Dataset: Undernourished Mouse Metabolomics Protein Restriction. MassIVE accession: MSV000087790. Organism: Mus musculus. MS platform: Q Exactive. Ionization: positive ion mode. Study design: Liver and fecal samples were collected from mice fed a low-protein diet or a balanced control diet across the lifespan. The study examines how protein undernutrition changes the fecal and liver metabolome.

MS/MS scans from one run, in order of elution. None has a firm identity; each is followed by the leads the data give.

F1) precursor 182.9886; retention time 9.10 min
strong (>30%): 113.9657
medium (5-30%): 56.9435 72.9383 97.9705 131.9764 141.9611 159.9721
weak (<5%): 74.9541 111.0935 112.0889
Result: Reads as inorganic or metal-containing ion.

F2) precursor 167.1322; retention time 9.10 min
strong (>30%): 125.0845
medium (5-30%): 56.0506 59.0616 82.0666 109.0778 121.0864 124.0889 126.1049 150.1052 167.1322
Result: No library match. No confident formula. Precursor loses NH3 to 150.1052, C3H6 to 125.0845.

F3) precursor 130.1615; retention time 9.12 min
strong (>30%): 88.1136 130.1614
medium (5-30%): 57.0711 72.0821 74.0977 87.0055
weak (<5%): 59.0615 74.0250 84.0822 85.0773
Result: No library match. No confident formula. Precursor loses C3H6 to 88.1136, C4H8 to 74.0977.

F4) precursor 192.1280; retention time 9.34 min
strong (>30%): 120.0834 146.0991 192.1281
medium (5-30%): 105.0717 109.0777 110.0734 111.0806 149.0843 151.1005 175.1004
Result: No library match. No confident formula. Precursor loses NH3 to 175.1004.

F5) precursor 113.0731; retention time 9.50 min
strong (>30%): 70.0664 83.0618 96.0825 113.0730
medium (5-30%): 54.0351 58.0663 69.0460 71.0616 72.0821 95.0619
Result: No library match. No confident formula. Precursor loses H2O to 95.0619, CH2O to 83.0618, C2H2O to 71.0616, HNCO to 70.0664.

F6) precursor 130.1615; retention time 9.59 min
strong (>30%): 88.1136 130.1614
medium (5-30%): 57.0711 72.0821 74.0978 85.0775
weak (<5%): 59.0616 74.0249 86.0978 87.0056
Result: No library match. No confident formula. Precursor loses C3H6 to 88.1136, C4H8 to 74.0978.

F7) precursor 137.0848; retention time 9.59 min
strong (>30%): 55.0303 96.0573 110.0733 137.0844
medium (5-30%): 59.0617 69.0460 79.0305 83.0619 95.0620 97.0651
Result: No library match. No confident formula. Precursor loses HCN to 110.0733. Small ions: 97.0651 C6H9O+.

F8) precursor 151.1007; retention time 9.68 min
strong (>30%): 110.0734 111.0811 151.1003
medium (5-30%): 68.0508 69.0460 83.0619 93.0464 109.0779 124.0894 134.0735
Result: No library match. No confident formula. Precursor loses NH3 to 134.0735, HCN to 124.0894.

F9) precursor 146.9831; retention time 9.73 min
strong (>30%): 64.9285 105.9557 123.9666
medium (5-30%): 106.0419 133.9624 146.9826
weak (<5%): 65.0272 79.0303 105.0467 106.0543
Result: Reads as inorganic or metal-containing ion.

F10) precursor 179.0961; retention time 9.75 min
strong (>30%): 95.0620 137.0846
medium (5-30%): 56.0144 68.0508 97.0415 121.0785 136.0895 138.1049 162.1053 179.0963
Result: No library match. No confident formula. Precursor loses C2H2O to 137.0846, HNCO to 136.0895.

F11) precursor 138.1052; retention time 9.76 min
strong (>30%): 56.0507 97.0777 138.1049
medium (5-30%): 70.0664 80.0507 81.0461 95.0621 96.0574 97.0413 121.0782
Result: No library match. No confident formula. Precursor loses NH3 to 121.0782, C3H6 to 96.0574.

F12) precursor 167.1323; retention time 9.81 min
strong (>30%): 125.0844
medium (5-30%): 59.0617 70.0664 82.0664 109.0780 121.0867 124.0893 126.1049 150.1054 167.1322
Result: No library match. No confident formula. Precursor loses NH3 to 150.1054, C3H6 to 125.0844.

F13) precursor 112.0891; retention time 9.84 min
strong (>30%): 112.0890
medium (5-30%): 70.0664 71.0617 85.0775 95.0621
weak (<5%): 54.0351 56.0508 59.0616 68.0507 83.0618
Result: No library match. No confident formula. Precursor loses NH3 to 95.0621, HCN to 85.0775.

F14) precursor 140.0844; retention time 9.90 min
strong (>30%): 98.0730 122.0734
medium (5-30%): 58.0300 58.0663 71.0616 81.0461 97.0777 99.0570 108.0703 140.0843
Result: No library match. No confident formula. Precursor loses H2O to 122.0734, C2H2O to 98.0730.

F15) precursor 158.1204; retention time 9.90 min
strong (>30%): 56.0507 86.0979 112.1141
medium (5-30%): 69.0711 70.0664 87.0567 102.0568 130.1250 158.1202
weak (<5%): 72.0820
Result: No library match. No confident formula. Precursor loses CH2O2 to 112.1141, C4H8 to 102.0568.
